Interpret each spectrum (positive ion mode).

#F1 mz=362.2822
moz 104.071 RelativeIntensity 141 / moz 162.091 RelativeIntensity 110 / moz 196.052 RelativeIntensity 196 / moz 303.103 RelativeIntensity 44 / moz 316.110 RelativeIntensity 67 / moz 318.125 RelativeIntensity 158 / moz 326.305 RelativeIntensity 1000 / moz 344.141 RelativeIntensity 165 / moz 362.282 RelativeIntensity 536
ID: Tentative composition C21H41KNO+. Another ion of the same compound would help confirm this. Much of the strong signal is not assigned to this ion. tR 5.1 min.

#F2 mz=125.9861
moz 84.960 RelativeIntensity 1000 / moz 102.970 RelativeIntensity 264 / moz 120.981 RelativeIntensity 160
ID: Probably not a sample metabolite as such: calcium adduct ion, CaC3H4NO2+. tR 5.1 min.

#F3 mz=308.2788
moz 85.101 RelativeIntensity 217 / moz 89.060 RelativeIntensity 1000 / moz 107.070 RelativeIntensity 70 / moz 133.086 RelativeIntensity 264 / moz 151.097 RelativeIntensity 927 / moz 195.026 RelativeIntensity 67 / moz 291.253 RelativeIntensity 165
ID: Tentatively 2-[2-(2-decoxyethoxy)ethoxy]ethanol, CCCCCCCCCCOCCOCCOCCO or a related isomer (C16H34O4, [M+NH4]+). Class: Organooxygen compounds. tR 5.1 min.
Peaks:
85.101 = C6H13+
107.070 = C4H11O3+
151.097 = C6H15O4+
291.253 = C16H35O4+
Possible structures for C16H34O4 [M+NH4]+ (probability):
2-[2-(2-decoxyethoxy)ethoxy]ethanol, CCCCCCCCCCOCCOCCOCCO, p=56%
2-[2-[2-(8-methylnonoxy)ethoxy]ethoxy]ethanol, CC(C)CCCCCCCOCCOCCOCCO, p=11%
none of these, p=33%

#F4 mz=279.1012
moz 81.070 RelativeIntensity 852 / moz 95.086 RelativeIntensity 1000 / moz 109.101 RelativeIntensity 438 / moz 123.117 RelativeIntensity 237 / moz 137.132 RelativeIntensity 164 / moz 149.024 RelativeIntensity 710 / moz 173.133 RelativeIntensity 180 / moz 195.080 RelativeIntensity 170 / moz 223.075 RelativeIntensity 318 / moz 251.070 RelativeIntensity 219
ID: Tentative composition C18H15O3+. tR 5.1 min.

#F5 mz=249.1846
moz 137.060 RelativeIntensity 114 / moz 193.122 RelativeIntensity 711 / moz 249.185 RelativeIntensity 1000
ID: Likely 3',5'-Bis(tert-butyl)-4'-hydroxyacetophenone, CC(=O)c1cc(C(C)(C)C)c(O)c(C(C)(C)C)c1 (C16H24O2, [M+H]+). tR 5.1 min.
Peaks:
137.060 = C8H9O2+
193.122 = C12H17O2+ from *c1cc(C(C)=O)cc(C(C)(C)C)c1O
249.185 = C16H25O2+ precursor
Possible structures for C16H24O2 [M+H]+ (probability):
3',5'-Bis(tert-butyl)-4'-hydroxyacetophenone, CC(=O)c1cc(C(C)(C)C)c(O)c(C(C)(C)C)c1, p=86%
1-(3,5-dibutyl-4-hydroxyphenyl)ethanone, CCCCc1cc(C(C)=O)cc(CCCC)c1O, p=4%
none of these, p=10%

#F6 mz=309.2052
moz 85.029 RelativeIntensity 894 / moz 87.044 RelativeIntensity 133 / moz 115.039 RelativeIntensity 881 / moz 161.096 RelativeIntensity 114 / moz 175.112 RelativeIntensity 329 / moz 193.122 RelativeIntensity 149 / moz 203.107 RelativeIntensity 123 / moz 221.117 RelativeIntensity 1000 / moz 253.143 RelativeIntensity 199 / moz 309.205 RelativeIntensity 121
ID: Ion C18H29O4+, likely [M+H]+ of C18H28O4; structure open. tR 5.1 min.
Peaks:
85.029 = C4H5O2+
87.044 = C4H7O2+
115.039 = C5H7O3+
161.096 = C11H13O+
175.112 = C12H15O+
193.122 = C12H17O2+
221.117 = C13H17O3+
253.143 = C14H21O4+
309.205 = C18H29O4+ precursor

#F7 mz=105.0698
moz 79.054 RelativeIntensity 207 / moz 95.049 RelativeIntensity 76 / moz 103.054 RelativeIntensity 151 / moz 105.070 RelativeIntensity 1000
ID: The ion is C8H9+. tR 5.1 min.

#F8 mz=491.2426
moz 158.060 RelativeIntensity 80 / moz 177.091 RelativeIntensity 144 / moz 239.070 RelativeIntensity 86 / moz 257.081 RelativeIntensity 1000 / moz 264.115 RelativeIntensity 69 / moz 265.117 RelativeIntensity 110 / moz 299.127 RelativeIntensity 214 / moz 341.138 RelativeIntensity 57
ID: Ion C30H35O6+, likely [M+H]+ of C30H34O6; structure open. tR 5.2 min.
Peaks:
177.091 = C11H13O2+
239.070 = C15H11O3+
257.081 = C15H13O4+
299.127 = C18H19O4+
341.138 = C20H21O5+

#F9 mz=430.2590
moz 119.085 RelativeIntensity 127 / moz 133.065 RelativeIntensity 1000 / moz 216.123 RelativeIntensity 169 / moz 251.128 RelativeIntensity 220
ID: Tentative composition C25H36NO5+. tR 5.2 min.
Peaks:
119.085 = C9H11+
133.065 = C9H9O+
216.123 = C10H18NO4+
251.128 = C14H19O4+

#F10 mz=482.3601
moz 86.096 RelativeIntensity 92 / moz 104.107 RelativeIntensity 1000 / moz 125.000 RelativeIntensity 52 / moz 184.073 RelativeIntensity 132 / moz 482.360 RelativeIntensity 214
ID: Likely the lipid LPC O-16:0 (C24H52NO6P, [M+H]+). tR 5.2 min.
Peaks:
86.096 = C5H12N+
104.107 = C5H14NO+
125.000 = C2H6O4P+
184.073 = C5H15NO4P+
482.360 = C24H53NO6P+ precursor

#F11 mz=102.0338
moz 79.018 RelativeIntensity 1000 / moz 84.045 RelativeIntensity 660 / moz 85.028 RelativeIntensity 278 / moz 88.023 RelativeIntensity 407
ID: No confident match or formula. tR 5.2 min.

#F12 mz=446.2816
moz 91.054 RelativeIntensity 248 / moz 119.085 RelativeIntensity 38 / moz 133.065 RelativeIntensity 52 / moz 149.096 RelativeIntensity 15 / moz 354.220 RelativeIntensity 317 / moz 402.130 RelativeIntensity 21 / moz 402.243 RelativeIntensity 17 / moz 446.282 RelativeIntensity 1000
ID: Tentative composition C27H41ClNO2+. Class: Benzene and substituted derivatives. tR 5.2 min.
Peaks:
91.054 = C7H7+
119.085 = C9H11+
133.065 = C9H9O+
149.096 = C10H13O+
354.220 = C20H33ClNO2+
446.282 = C27H41ClNO2+ precursor
Possible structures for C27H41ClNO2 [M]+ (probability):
Strepthonium A, CC(C)(C)CC(C)(C)c1ccc(OCCOCC[N+](C)(C)Cc2ccccc2)c(Cl)c1, p=36%
none of these, p=64%

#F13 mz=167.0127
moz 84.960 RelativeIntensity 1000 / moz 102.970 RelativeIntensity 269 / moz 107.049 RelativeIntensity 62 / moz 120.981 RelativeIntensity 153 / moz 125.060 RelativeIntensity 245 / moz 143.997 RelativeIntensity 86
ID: Likely inorganic or metal-containing ion. tR 5.2 min.

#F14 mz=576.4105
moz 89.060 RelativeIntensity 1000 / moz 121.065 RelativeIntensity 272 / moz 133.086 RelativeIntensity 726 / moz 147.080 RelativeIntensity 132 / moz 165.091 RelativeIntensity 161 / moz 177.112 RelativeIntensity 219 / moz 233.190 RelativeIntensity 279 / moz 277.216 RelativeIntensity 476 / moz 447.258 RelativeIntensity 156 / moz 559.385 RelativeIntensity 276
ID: [M+NH4]+ of C30H54O9; best candidate, uncertain: Anapoe-X-114, CC(C)(C)CC(C)(C)c1ccc(OCCOCCOCCOCCOCCOCCOCCOCCO)cc1. tR 5.2 min.
Peaks:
89.060 = C4H9O2+
121.065 = C8H9O+
133.086 = C6H13O3+
147.080 = C10H11O+
165.091 = C10H13O2+
177.112 = C8H17O4+
233.190 = C16H25O+
277.216 = C18H29O2+
447.258 = C22H39O9+
559.385 = C30H55O9+
Possible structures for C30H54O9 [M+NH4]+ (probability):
Anapoe-X-114, CC(C)(C)CC(C)(C)c1ccc(OCCOCCOCCOCCOCCOCCOCCOCCO)cc1, p=53%
CCCCCCCCc1ccc(OCCOCCOCCOCCOCCOCCOCCOCCO)cc1, p=11%
none of these, p=36%

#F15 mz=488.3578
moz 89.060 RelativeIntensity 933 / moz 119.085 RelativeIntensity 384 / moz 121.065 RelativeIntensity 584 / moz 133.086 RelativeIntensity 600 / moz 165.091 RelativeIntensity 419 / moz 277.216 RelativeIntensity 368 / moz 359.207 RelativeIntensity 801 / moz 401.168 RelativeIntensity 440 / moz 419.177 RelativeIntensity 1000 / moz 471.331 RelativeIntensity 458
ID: The ion is C26H50NO7+. Class: Benzene and substituted derivatives. tR 5.3 min.
Peaks:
119.085 = C9H11+
121.065 = C8H9O+
165.091 = C10H13O2+
359.207 = C18H31O7+
471.331 = C26H47O7+

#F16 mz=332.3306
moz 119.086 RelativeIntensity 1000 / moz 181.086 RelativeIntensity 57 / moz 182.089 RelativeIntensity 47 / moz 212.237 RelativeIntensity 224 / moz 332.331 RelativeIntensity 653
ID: [M]+ of C23H42N; probably dodecyl-[(4-ethylphenyl)methyl]-dimethylazanium, CCCCCCCCCCCC[N+](C)(C)Cc1ccc(CC)cc1 or a near isomer. Class: Benzene and substituted derivatives. tR 5.3 min.
Peaks:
119.086 = C9H11+
212.237 = C14H30N+
332.331 = C23H42N+ precursor
Possible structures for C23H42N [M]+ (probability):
dodecyl-[(4-ethylphenyl)methyl]-dimethylazanium, CCCCCCCCCCCC[N+](C)(C)Cc1ccc(CC)cc1, p=71%
none of these, p=29%

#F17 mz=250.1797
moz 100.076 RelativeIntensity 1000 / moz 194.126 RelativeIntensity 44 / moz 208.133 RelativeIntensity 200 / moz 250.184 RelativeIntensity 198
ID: Tentative composition C15H24NO2+. tR 5.4 min.
Peaks:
100.076 = C5H10NO+
208.133 = C12H18NO2+

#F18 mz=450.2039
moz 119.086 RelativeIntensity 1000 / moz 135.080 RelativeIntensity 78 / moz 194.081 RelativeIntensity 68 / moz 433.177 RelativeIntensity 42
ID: Formula candidates: C23H33NO6P+ (score 0.20, explains 82%). By mass alone: 119.086 C9H11+. tR 5.4 min.

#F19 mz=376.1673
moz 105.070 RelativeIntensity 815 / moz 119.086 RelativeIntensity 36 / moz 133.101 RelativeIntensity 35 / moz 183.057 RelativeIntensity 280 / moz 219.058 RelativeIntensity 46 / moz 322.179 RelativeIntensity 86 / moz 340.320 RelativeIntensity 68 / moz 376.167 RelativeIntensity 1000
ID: Ion C21H27ClNO3+, likely [M+H]+ of C21H26ClNO3; structure open. Class: Prenol lipids. tR 5.4 min.
Peaks:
105.070 = C8H9+
119.086 = C9H11+
133.101 = C10H13+
183.057 = C10H12ClO+
219.058 = C13H12ClO+
322.179 = C21H24NO2+
376.167 = C21H27ClNO3+ precursor

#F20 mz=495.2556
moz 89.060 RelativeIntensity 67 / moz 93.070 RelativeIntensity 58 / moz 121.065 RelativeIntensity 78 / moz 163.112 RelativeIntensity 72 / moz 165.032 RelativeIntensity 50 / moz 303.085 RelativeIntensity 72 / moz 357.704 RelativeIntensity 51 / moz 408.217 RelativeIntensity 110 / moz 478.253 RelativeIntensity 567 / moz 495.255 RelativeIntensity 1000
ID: [M+H]+ of C27H36F2O6; best candidate, uncertain: Flumethasone pivalate, CC1CC2C3CC(F)C4=CC(=O)C=CC4(C)C3(F)C(O)CC2(C)C1(O)C(=O)COC(=O)C(C)(C)C. tR 5.4 min.
Peaks:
121.065 = C8H9O+
478.253 = C27H36F2O5+•
495.255 = C27H37F2O6+ precursor
Possible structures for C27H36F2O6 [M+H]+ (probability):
Flumethasone pivalate, CC1CC2C3CC(F)C4=CC(=O)C=CC4(C)C3(F)C(O)CC2(C)C1(O)C(=O)COC(=O)C(C)(C)C, p=53%
none of these, p=47%

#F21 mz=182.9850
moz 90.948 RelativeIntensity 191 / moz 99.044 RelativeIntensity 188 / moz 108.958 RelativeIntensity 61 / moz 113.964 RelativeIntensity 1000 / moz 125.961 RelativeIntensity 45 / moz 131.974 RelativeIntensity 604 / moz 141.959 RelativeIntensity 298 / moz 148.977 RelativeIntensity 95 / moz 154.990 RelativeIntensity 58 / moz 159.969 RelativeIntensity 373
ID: Likely inorganic or metal-containing ion. tR 5.4 min.

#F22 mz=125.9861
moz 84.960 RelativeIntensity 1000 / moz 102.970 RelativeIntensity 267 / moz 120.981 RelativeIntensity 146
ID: Probably not a sample metabolite as such: calcium adduct ion, CaC3H4NO2+. tR 5.5 min.

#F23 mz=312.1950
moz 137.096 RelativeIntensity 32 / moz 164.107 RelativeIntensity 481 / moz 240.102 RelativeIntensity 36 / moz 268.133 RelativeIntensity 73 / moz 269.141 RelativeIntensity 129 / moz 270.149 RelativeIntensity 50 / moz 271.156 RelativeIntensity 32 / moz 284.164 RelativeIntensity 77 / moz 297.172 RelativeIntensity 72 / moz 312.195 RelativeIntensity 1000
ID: Tentatively CC1=CC(=O)C(C(C)C)=CC1=Nc1cc(C(C)C)c(O)cc1C or a related isomer (C20H25NO2, [M+H]+). tR 5.5 min.
Peaks:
137.096 = C9H13O+
164.107 = C10H14NO+
240.102 = C15H14NO2+
268.133 = C17H18NO2+
269.141 = C17H19NO2+•
270.149 = C17H20NO2+
284.164 = C18H22NO2+
297.172 = C19H23NO2+•
312.195 = C20H26NO2+ precursor
Possible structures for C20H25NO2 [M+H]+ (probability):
CC1=CC(=O)C(C(C)C)=CC1=Nc1cc(C(C)C)c(O)cc1C, p=41%
none of these, p=59%

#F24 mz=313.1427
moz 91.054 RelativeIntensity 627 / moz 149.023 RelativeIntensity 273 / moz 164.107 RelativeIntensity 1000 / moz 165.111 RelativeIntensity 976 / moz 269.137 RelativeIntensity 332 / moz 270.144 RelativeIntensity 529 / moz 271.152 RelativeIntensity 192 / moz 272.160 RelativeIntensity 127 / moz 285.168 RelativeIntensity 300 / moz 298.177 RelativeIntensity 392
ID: Tentative composition C19H21O4+. A better scan would help confirm this. tR 5.5 min.

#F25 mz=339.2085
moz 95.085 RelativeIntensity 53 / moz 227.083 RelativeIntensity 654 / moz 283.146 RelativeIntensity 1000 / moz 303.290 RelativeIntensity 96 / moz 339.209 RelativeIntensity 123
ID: Formula candidates: C20H32ClO2+ (score 0.16, explains 82%). Losses from the precursor: C4H8 to 283.146. By mass alone: 95.085 C7H11+. tR 5.5 min.

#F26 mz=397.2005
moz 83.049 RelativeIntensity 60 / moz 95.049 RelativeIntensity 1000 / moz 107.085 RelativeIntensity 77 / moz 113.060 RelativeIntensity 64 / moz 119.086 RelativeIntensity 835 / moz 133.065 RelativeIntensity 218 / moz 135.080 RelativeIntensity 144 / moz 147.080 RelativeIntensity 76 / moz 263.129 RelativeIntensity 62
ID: Ion C24H29O5+, likely [M+H]+ of C24H28O5; structure open. tR 5.5 min.
Peaks:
83.049 = C5H7O+
95.049 = C6H7O+
107.085 = C8H11+
113.060 = C6H9O2+
119.086 = C9H11+
133.065 = C9H9O+
135.080 = C9H11O+
147.080 = C10H11O+
263.129 = C15H19O4+

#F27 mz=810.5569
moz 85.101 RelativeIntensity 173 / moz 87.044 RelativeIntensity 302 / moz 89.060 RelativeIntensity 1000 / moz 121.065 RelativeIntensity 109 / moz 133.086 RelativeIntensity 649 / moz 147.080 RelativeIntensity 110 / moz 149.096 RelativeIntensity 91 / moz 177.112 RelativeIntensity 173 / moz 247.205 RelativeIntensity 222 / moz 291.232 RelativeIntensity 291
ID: Tentatively CCCCCCCCCc1ccc(OCCOCCOCCOCCOCCOCCOCCOCCOCCOCCOCCOCCOCCO)cc1 or a related isomer (C41H76O14, [M+NH4]+). Class: Phenol ethers. tR 5.5 min.
Peaks:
85.101 = C6H13+
87.044 = C4H7O2+
89.060 = C4H9O2+
121.065 = C8H9O+
133.086 = C6H13O3+
147.080 = C10H11O+
149.096 = C10H13O+
177.112 = C8H17O4+
247.205 = C17H27O+
291.232 = C19H31O2+
Possible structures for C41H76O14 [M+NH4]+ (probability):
CCCCCCCCCc1ccc(OCCOCCOCCOCCOCCOCCOCCOCCOCCOCCOCCOCCOCCO)cc1, p=23%
CCCCCCC(C)(C)c1ccc(OCCOCCOCCOCCOCCOCCOCCOCCOCCOCCOCCOCCOCCO)cc1, p=5%
CCC(C)CCC(CC)c1ccc(OCCOCCOCCOCCOCCOCCOCCOCCOCCOCCOCCOCCOCCO)cc1, p=5%
CCCCCC(C)(CC)c1ccc(OCCOCCOCCOCCOCCOCCOCCOCCOCCOCCOCCOCCOCCO)cc1, p=3%
none of these, p=64%

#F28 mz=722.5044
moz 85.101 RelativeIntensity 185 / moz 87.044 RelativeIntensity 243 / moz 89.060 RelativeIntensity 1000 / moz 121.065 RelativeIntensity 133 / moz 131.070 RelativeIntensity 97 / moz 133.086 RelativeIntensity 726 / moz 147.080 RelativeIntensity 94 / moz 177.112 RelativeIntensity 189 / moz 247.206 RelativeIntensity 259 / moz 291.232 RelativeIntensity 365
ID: Tentatively CCCCCCCCCc1ccc(OCCOCCOCCOCCOCCOCCOCCOCCOCCOCCOCCO)cc1 or a related isomer (C37H68O12, [M+NH4]+). Class: Phenol ethers. tR 5.5 min.
Peaks:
85.101 = C6H13+
87.044 = C4H7O2+
89.060 = C4H9O2+
121.065 = C8H9O+
131.070 = C6H11O3+
133.086 = C6H13O3+
147.080 = C10H11O+
177.112 = C8H17O4+
247.206 = C17H27O+
291.232 = C19H31O2+
Possible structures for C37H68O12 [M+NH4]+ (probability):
CCCCCCCCCc1ccc(OCCOCCOCCOCCOCCOCCOCCOCCOCCOCCOCCO)cc1, p=37%
CCCCCCC(C)(C)c1ccc(OCCOCCOCCOCCOCCOCCOCCOCCOCCOCCOCCO)cc1, p=11%
CCC(C)CCC(CC)c1ccc(OCCOCCOCCOCCOCCOCCOCCOCCOCCOCCOCCO)cc1, p=6%
none of these, p=46%

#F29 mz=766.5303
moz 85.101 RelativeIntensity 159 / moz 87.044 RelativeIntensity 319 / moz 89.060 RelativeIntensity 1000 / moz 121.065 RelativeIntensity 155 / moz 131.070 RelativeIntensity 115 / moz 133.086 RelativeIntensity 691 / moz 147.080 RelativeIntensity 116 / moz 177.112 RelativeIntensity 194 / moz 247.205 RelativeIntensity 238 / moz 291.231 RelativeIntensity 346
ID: Tentatively CCCCCCCCCc1ccc(OCCOCCOCCOCCOCCOCCOCCOCCOCCOCCOCCOCCO)cc1 or a related isomer (C39H72O13, [M+NH4]+). tR 5.5 min.
Peaks:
85.101 = C6H13+
87.044 = C4H7O2+
89.060 = C4H9O2+
121.065 = C8H9O+
131.070 = C6H11O3+
133.086 = C6H13O3+
147.080 = C10H11O+
177.112 = C8H17O4+
247.205 = C17H27O+
291.231 = C19H31O2+
Possible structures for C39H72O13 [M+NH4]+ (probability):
CCCCCCCCCc1ccc(OCCOCCOCCOCCOCCOCCOCCOCCOCCOCCOCCOCCO)cc1, p=33%
CCCCCCC(C)(C)c1ccc(OCCOCCOCCOCCOCCOCCOCCOCCOCCOCCOCCOCCO)cc1, p=4%
none of these, p=63%

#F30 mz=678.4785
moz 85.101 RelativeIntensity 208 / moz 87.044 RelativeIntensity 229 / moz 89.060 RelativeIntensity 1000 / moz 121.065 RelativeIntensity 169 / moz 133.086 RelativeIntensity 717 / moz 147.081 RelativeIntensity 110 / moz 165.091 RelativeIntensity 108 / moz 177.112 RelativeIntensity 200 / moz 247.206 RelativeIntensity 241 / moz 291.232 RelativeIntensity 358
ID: Tentatively CCCCCCCCCc1ccc(OCCOCCOCCOCCOCCOCCOCCOCCOCCOCCO)cc1 or a related isomer (C35H64O11, [M+NH4]+). Class: Phenol ethers. tR 5.6 min.
Peaks:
85.101 = C6H13+
87.044 = C4H7O2+
89.060 = C4H9O2+
121.065 = C8H9O+
133.086 = C6H13O3+
147.081 = C10H11O+
165.091 = C10H13O2+
177.112 = C8H17O4+
247.206 = C17H27O+
291.232 = C19H31O2+
Possible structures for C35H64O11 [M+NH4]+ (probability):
CCCCCCCCCc1ccc(OCCOCCOCCOCCOCCOCCOCCOCCOCCOCCO)cc1, p=18%
CCCCCCC(C)(C)c1ccc(OCCOCCOCCOCCOCCOCCOCCOCCOCCOCCO)cc1, p=14%
CC(C)CC(C)CC(C)c1ccc(OCCOCCOCCOCCOCCOCCOCCOCCOCCOCCO)cc1, p=6%
none of these, p=62%

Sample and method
Sample origin: Homo sapiens
MS platform: Q Exactive
Extract: methanol-water (1:1)
Clinical group: no disease reported
Material: tooth powder
Method: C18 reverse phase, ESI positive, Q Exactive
Data set: phase2 1000 teeth
Keywords: Teeth, Stains
